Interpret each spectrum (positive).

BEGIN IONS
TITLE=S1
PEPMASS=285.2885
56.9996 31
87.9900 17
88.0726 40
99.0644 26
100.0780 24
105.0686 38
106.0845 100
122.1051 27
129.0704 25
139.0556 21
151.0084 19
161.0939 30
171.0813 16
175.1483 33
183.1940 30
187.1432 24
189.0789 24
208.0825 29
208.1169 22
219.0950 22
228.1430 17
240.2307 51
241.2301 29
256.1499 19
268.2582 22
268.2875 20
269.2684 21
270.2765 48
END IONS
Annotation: Precursor loses C2H7N to 240.2307. No formula scored well. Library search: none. Observed at 5.6 min.

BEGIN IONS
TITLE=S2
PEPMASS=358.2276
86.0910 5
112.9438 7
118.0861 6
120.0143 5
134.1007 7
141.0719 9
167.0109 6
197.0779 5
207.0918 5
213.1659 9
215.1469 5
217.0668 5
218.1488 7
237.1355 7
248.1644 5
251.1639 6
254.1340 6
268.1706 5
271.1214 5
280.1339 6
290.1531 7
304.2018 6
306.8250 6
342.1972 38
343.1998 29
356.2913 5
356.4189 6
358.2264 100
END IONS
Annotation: Ion formula probably C24H28N3+. This scan alone may not settle the call. Observed at 6.0 min.

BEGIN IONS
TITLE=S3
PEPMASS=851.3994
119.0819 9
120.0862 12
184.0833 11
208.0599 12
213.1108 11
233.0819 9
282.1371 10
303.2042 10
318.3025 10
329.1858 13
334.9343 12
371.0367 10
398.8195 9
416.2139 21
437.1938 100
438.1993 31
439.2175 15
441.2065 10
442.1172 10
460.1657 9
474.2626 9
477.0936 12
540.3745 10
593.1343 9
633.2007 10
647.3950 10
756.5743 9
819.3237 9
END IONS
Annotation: Ion formula probably C48H60NaO12+. This scan alone may not settle the call. Observed at 6.1 min.
Peak assignments: 233.0819 C13H13O4+; 329.1858 C22H26NaO+; 371.0367 C16H12NaO9+; 439.2175 C19H35O11+; 477.0936 C27H18NaO7+

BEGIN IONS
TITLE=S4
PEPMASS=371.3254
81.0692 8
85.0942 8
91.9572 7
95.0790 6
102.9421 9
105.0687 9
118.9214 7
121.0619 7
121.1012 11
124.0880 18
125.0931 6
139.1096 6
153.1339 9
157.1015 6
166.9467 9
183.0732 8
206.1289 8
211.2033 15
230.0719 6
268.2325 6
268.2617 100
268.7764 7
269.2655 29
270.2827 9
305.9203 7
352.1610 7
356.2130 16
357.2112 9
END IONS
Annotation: Ion formula C21H43N2O3+; adduct and structure open. This scan alone may not settle the call. Observed at 6.1 min.
Peak assignments: 81.0692 C6H9+; 105.0687 C8H9+; 121.1012 C9H13+; 157.1015 C12H13+; 268.2617 C17H34NO+

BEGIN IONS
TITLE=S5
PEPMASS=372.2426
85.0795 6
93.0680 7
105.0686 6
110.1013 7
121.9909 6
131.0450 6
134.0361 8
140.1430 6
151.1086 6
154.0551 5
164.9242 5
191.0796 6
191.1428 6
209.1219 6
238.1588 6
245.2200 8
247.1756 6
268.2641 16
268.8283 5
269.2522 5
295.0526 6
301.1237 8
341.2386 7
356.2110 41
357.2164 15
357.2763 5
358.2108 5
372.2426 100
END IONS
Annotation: Ion formula probably C25H30N3+. Observed at 6.3 min.

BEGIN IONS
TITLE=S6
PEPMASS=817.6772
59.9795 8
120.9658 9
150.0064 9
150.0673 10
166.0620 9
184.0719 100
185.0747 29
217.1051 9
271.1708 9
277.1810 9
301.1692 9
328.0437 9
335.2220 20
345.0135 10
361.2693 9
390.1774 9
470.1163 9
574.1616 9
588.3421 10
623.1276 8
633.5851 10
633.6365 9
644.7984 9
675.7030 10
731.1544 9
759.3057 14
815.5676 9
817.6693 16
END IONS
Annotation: Tentatively the lipid PC O-38:2 (C46H90NO7P, [M+NH4]+). Observed at 6.4 min.
Peak assignments: 166.0620 C5H13NO3P+; 335.2220 C20H31O4+; 817.6693 C46H94N2O7P+ precursor

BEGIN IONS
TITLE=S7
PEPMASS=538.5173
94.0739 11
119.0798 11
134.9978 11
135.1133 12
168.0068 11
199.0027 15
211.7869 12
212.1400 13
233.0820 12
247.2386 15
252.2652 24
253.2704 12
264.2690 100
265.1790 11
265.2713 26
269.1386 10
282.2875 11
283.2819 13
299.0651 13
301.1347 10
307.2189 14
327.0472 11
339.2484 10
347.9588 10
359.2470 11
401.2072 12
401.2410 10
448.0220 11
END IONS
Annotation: Tentatively the lipid Cer 34:1;O2 (C34H67NO3, [M+H]+). Much of the strong signal is not assigned to this ion. Observed at 6.4 min.

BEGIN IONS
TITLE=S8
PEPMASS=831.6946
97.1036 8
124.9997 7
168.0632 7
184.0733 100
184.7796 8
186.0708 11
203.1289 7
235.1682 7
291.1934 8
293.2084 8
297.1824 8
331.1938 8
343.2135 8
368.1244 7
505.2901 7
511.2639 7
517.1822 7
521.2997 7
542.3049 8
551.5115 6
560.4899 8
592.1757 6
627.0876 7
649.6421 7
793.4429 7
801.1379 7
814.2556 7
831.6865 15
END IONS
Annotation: Ion formula probably C47H96N2O7P+. Observed at 6.6 min.
Peak assignments: 124.9997 C2H6O4P+; 235.1682 C15H23O2+; 291.1934 C18H27O3+; 343.2135 C17H32N2O3P+; 551.5115 C34H67N2O3+; 831.6865 C47H96N2O7P+ precursor

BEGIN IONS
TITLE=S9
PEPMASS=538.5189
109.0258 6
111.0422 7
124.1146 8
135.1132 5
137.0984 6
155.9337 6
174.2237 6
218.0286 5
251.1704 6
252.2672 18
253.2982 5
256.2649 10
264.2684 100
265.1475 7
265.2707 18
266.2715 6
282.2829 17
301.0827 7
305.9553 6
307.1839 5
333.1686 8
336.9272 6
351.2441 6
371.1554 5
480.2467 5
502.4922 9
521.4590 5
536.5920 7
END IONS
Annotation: Likely the lipid Cer 34:1;O2 (C34H67NO3, [M+H]+). Observed at 6.8 min.
Peak assignments: 252.2672 C17H34N+; 256.2649 C16H34NO+; 264.2684 C18H34N+

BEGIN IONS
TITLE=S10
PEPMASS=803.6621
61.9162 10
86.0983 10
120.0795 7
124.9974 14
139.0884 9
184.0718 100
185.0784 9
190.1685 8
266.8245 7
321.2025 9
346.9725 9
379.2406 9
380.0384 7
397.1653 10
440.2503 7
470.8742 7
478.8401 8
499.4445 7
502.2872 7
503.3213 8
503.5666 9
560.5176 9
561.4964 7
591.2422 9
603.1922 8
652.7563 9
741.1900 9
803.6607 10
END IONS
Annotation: Ion formula probably C45H92N2O7P+. Observed at 6.9 min.
Peak assignments: 124.9974 C4HN2O3+; 499.4445 C29H59N2O4+; 560.5176 C33H71NO3P+; 803.6607 C45H92N2O7P+ precursor

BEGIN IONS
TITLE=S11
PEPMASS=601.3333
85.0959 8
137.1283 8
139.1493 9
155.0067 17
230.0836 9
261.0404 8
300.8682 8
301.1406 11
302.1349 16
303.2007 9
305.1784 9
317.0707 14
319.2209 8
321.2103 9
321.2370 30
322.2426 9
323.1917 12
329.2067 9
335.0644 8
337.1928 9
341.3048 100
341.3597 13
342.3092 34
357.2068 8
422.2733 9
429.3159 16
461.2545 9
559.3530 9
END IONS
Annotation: Tentatively the lipid LPI 18:0 (C27H53O12P, [M+H]+). This scan alone may not settle the call. Observed at 7.3 min.
Peak assignments: 261.0404 C13H9O6+; 301.1406 C11H26O7P+; 302.1349 C14H22O7+•; 329.2067 C14H34O6P+; 341.3048 C21H41O3+

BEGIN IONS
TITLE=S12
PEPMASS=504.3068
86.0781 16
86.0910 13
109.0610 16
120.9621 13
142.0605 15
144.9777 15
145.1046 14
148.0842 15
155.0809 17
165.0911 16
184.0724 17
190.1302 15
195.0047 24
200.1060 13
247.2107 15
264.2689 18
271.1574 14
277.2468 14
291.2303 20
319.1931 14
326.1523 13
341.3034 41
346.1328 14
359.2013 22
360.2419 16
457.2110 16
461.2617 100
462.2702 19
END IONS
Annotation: Tentatively the lipid LPE 18:0 (C23H48NO7P, [M+Na]+). Observed at 7.5 min.

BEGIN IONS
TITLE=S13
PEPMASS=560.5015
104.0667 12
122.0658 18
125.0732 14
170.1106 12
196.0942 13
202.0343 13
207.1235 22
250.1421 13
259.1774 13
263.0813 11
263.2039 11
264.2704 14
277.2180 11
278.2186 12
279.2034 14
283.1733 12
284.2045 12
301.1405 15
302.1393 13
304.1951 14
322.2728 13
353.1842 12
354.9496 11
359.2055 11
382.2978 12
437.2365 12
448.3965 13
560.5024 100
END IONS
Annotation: Ion formula C34H67NNaO3+; adduct and structure open. Another ion of the same compound would help confirm this. Much of the strong signal is not assigned to this ion. Observed at 7.6 min.

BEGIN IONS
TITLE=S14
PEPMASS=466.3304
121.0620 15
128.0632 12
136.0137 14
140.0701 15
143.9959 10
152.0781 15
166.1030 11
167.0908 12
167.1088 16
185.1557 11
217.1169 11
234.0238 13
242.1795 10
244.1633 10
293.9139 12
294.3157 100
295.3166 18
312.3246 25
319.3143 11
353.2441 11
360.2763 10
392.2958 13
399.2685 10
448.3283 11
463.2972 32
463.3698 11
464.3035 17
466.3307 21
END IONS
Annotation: Ion formula probably C23H49NO6P+. Observed at 7.7 min.

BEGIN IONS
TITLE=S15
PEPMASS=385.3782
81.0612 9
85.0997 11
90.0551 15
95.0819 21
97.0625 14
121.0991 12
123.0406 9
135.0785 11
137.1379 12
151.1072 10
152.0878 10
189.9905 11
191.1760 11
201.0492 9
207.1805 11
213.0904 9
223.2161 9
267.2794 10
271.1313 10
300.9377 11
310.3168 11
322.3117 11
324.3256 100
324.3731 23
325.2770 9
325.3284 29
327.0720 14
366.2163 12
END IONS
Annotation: Low-mass fragments fit 151.1072 C5H15N2O3+, 90.0551 C3H8NO2+. Candidate ion formulas, none certain: C23H49N2O2+ 0.17. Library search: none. Observed at 7.8 min.

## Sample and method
Organism listed for the study: Pseudomonas aeruginosa group
MS platform: maXis
Study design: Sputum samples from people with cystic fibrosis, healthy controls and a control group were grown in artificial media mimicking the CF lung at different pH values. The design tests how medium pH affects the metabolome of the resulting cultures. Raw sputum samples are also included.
This injection: setting: pH 5.5; health: cystic fibrosis; material: sputum culture in artificial CF medium
Study: WinCF pH Experiments
